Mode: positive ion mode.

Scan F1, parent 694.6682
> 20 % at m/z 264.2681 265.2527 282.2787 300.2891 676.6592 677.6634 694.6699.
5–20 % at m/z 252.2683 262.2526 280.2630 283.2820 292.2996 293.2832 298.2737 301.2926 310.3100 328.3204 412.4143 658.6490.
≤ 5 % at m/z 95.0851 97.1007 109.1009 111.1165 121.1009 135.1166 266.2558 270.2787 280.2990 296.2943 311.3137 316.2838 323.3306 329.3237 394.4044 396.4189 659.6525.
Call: Likely the lipid Cer 44:1;O3 (C44H87NO4, [M+H]+). Estimated probability 0.86. Retention 1537 s.
Assigned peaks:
  m/z 95.0851 C7H11+
  m/z 97.1007 C7H13+
  m/z 121.1009 C9H13+
  m/z 252.2683 C17H34N+
  m/z 262.2526 C18H32N+
  m/z 264.2681 C18H34N+
  m/z 265.2527 C18H33O+
  m/z 280.2630 C18H34NO+
  m/z 282.2787 C18H36NO+
  m/z 292.2996 C20H38N+
  m/z 293.2832 C20H37O+
  m/z 298.2737 C18H36NO2+
  m/z 300.2891 C18H38NO2+
  m/z 310.3100 C20H40NO+
  m/z 316.2838 C18H38NO3+
  m/z 328.3204 C20H42NO2+
  m/z 396.4189 C26H54NO+
  m/z 412.4143 C26H54NO2+
  m/z 658.6490 C44H84NO2+ loss of 2 H2O
  m/z 676.6592 C44H86NO3+ loss of H2O
  m/z 694.6699 C44H88NO4+ precursor

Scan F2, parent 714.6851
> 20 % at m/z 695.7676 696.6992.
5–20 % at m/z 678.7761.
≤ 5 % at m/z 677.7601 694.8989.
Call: Ion formula probably C44H90NO5+. What was isolated is the M+2 isotope of that ion. Retention 1536 s.

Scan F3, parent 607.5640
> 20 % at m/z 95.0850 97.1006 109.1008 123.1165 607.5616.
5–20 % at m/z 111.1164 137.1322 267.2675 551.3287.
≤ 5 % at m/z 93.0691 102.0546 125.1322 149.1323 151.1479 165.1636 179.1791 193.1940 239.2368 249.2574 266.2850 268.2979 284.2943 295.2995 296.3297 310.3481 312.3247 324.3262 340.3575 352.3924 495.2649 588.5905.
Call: Composition C39H75O4+; not identified further. Likely class: Glycerolipids. Estimated probability 1.00. Retention 1525 s.
Assigned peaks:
  m/z 95.0850 C7H11+
  m/z 97.1006 C7H13+
  m/z 109.1008 C8H13+
  m/z 111.1164 C8H15+
  m/z 123.1165 C9H15+
  m/z 125.1322 C9H17+
  m/z 137.1322 C10H17+
  m/z 151.1479 C11H19+
  m/z 165.1636 C12H21+
  m/z 239.2368 C16H31O+
  m/z 249.2574 C18H33+
  m/z 267.2675 C18H35O+
  m/z 607.5616 C39H75O4+ precursor

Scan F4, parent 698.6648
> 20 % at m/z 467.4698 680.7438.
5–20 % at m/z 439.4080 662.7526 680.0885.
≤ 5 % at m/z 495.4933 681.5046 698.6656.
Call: Composition C43H88NO5+; not identified further. This scan alone may not settle the call. Some main peaks are unassigned, so the spectrum may be mixed. Retention 1529 s.

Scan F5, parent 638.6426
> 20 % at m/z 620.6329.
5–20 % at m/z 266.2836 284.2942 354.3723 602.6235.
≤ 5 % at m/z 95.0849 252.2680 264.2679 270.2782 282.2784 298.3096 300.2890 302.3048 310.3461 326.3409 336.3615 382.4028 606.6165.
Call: Likely the lipid Cer 41:0;O2 (C41H83NO3, [M+H]+). Estimated probability 0.81. Retention 1531 s.
Assigned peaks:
  m/z 266.2836 C18H36N+
  m/z 284.2942 C18H38NO+
  m/z 354.3723 C23H48NO+
  m/z 602.6235 C41H80NO+ loss of 2 H2O
  m/z 620.6329 C41H82NO2+ loss of H2O

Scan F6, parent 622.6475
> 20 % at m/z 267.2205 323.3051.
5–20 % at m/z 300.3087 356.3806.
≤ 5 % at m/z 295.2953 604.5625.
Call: Ion formula probably C41H84NO2+. This scan alone may not settle the call. Some main peaks are unassigned, so the spectrum may be mixed. Retention 1526 s.

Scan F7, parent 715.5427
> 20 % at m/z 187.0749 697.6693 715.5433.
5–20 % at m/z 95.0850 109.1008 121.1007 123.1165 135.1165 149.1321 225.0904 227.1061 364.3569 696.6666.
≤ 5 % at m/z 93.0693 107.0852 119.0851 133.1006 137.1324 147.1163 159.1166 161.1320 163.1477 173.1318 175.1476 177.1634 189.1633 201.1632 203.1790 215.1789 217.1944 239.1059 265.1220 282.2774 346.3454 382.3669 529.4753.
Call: Ion formula probably C51H71O2+. Estimated probability 0.58. Retention 1530 s.
Assigned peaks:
  m/z 93.0693 C7H9+
  m/z 95.0850 C7H11+
  m/z 107.0852 C8H11+
  m/z 109.1008 C8H13+
  m/z 119.0851 C9H11+
  m/z 121.1007 C9H13+
  m/z 123.1165 C9H15+
  m/z 133.1006 C10H13+
  m/z 135.1165 C10H15+
  m/z 137.1324 C10H17+
  m/z 147.1163 C11H15+
  m/z 149.1321 C11H17+
  m/z 159.1166 C12H15+
  m/z 161.1320 C12H17+
  m/z 163.1477 C12H19+
  m/z 173.1318 C13H17+
  m/z 175.1476 C13H19+
  m/z 177.1634 C13H21+
  m/z 187.0749 C12H11O2+
  m/z 189.1633 C14H21+
  m/z 201.1632 C15H21+
  m/z 203.1790 C15H23+
  m/z 215.1789 C16H23+
  m/z 217.1944 C16H25+
  m/z 225.0904 C15H13O2+
  m/z 227.1061 C15H15O2+
  m/z 239.1059 C16H15O2+
  m/z 265.1220 C18H17O2+
  m/z 529.4753 C39H61+
  m/z 715.5433 C51H71O2+ precursor

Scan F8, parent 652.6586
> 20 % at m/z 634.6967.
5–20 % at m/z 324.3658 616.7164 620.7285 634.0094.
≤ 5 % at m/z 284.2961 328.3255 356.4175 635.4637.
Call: Ion formula probably C42H86NO3+. Retention 1531 s.

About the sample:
Source given for the study: soil microbial community
Mass spectrometer: LTQ Orbitrap Velos Pro
Time: 90 min after wet-up
Treatment: rewetting with water to 19% gravimetric water
Material: arid grassland soil
Method: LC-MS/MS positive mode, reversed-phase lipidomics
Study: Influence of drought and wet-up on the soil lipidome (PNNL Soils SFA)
Keywords: soil lipidomics, drought, wet-up
Accession: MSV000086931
